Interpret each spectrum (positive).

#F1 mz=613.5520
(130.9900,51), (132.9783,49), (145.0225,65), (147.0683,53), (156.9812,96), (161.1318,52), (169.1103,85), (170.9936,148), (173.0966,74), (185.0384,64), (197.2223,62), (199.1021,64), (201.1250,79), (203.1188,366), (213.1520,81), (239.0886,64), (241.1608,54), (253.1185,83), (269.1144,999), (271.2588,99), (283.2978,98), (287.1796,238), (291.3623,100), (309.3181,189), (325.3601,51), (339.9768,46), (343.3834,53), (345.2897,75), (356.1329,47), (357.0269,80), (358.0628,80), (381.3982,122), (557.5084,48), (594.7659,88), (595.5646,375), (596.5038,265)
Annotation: Ion formula probably C41H73O3+. This scan alone may not settle the call. Much of the strong signal is not assigned to this ion. Eluted at 3155 s.

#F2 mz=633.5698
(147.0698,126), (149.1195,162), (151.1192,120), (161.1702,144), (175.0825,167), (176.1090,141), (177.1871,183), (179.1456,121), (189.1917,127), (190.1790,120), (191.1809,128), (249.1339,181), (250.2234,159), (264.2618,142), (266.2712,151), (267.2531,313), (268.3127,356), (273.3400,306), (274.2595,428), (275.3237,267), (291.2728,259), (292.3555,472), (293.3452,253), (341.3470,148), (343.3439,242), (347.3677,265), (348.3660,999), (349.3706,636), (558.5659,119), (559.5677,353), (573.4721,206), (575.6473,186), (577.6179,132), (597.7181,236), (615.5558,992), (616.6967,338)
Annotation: Ion formula probably C41H75O4+. The selected precursor is its M+2 isotope peak. Eluted at 3234 s.

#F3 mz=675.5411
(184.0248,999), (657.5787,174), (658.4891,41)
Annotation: Ion formula probably C37H76N2O6P+. Eluted at 2720 s.

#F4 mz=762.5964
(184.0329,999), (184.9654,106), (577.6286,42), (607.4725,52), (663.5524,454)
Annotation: Ion formula probably C42H85NO8P+. Eluted at 3545 s.

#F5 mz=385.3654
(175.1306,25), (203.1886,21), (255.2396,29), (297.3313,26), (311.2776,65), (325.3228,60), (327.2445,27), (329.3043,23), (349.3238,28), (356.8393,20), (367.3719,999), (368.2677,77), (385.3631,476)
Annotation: Ion formula probably C24H49O3+. Another ion of the same compound would help confirm this. Much of the strong signal is not assigned to this ion. Eluted at 2955 s.

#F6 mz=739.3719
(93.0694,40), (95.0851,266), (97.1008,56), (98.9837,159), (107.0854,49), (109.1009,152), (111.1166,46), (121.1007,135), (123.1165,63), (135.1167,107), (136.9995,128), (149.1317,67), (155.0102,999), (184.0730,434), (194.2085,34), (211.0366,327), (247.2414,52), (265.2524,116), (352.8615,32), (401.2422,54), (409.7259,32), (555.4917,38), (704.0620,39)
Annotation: Tentative formulas, best first: C45H56O7P+ (score 0.10, explains 91%). Small ions: 149.1317 C11H17+, 135.1167 C10H15+, 123.1165 C9H15+, 121.1007 C9H13+, 109.1009 C8H13+, 97.1008 C7H13+, 95.0851 C7H11+. Eluted at 2963 s.

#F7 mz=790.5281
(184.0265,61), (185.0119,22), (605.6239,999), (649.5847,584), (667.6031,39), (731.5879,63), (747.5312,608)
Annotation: Ion formula probably C43H78NNaO8P+. This scan alone may not settle the call. Much of the strong signal is not assigned to this ion. Eluted at 3421 s.

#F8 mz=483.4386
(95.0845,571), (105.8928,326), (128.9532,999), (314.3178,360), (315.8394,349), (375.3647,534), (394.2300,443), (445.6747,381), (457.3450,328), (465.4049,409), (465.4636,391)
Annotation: Ion formula probably C30H59O4+. Eluted at 2639 s.

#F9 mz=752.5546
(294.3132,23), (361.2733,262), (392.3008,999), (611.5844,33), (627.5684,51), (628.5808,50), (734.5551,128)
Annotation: Composition C43H79NO7P+; not identified further. Eluted at 3525 s.

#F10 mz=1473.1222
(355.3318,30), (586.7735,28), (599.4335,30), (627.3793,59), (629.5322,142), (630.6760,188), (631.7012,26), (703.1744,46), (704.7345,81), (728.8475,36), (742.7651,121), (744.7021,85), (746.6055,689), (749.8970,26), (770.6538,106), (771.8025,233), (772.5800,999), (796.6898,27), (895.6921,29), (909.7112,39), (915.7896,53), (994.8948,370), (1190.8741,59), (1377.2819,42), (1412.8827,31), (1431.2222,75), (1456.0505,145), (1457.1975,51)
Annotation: Ion formula probably C82H160N3O14P2+. Another ion of the same compound would help confirm this. Much of the strong signal is not assigned to this ion. Eluted at 3475 s.

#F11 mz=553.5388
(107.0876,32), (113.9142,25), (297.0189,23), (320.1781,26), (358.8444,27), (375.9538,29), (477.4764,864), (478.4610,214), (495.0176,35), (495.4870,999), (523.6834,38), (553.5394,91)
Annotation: Tentative formulas, best first: C33H69N4O2+ (score 0.37, explains 64%). Eluted at 2667 s.

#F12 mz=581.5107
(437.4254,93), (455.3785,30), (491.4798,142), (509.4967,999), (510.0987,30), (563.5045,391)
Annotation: Ion formula probably C36H69O5+. Eluted at 3085 s.

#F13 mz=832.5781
(183.9917,241), (648.5504,35), (649.5563,138) C44H73O3+, (772.5632,188), (773.5458,999)
Annotation: Ion formula probably C46H84NNaO8P+. Eluted at 3201 s.

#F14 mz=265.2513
(93.0695,44) C7H9+, (95.0851,225) C7H11+, (97.0644,71) C6H9O+, (97.1008,221) C7H13+, (99.0800,23) C6H11O+, (107.0851,67) C8H11+, (109.1009,181) C8H13+, (111.0802,101) C7H11O+, (111.1165,118) C8H15+, (113.0957,19) C7H13O+, (121.1009,142) C9H13+, (123.1165,80) C9H15+, (125.0958,52) C8H13O+, (125.1325,21) C9H17+, (127.1114,15) C8H15O+, (135.1166,166) C10H15+, (137.1321,45) C10H17+, (139.1115,40) C9H15O+, (149.1322,119) C11H17+, (151.1480,40) C11H19+, (153.1272,24) C10H17O+, (155.1431,11), (163.1479,68) C12H19+, (165.1634,36) C12H21+, (167.1432,22) C11H19O+ (loss of C7H14), (177.1633,44) C13H21+ (loss of C5H12O), (179.1785,11), (181.1576,17) C12H21O+ (loss of C6H12), (191.1791,32) C14H23+ (loss of C4H10O), (195.1748,13) C13H23O+ (loss of C5H10), (205.1957,21) C15H25+ (loss of C3H8O), (222.9763,280), (223.9778,218), (224.9783,18), (247.2416,237) C18H31+ (loss of H2O), (265.2519,999) C18H33O+ precursor
Annotation: Composition C18H33O+; not identified further. Likely class: Fatty Acyls. Eluted at 2718 s.

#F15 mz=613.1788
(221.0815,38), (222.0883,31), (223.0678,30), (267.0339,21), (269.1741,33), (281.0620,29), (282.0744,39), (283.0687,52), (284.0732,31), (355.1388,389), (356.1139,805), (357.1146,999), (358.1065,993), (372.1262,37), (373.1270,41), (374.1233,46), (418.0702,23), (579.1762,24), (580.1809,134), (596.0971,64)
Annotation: Tentative formulas, best first: C33H29N2O10+ (score 0.11, explains 90%). Eluted at 3524 s.

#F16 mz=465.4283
(95.0851,901) C7H11+, (97.1008,746) C7H13+, (109.1009,928) C8H13+, (111.1165,543) C8H15+, (121.1009,93) C9H13+, (123.1165,612) C9H15+, (125.1322,250) C9H17+, (135.1167,106) C10H15+, (137.1323,370) C10H17+, (139.1485,47) C10H19+, (149.1321,81) C11H17+, (151.1480,205) C11H19+, (153.1275,40), (163.1478,96) C12H19+, (165.1636,144) C12H21+, (177.1632,66) C13H21+, (179.1792,89) C13H23+, (193.1946,73) C14H25+, (207.2102,49) C15H27+, (221.2267,50) C16H29+, (249.2574,43) C18H33+, (277.2887,50) C20H37+, (283.3009,48), (291.3036,57) C21H39+, (305.2831,42) C21H37O+, (311.2932,67) C20H39O2+, (319.2985,67) C22H39O+, (347.3667,415) C25H47+, (357.3511,436), (365.3776,232) C25H49O+, (375.3615,999) C26H47O+ (loss of C4H10O2), (391.3568,110) C26H47O2+ (loss of C4H10O), (393.3722,809) C26H49O2+ (loss of C4H8O), (411.3828,382) C26H51O3+ (loss of C4H6), (447.4219,78), (465.4301,688) C30H57O3+ precursor
Annotation: Ion formula probably C30H57O3+. Eluted at 2638 s.

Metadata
Organism: Homo sapiens
Acquired on: LTQ Orbitrap Velos
Material: Calu-3 2B4 cells
Method: lipidomics, positive mode
Time: 7 hours
Treatment: MERS-CoV expressing RFP infection
Dataset: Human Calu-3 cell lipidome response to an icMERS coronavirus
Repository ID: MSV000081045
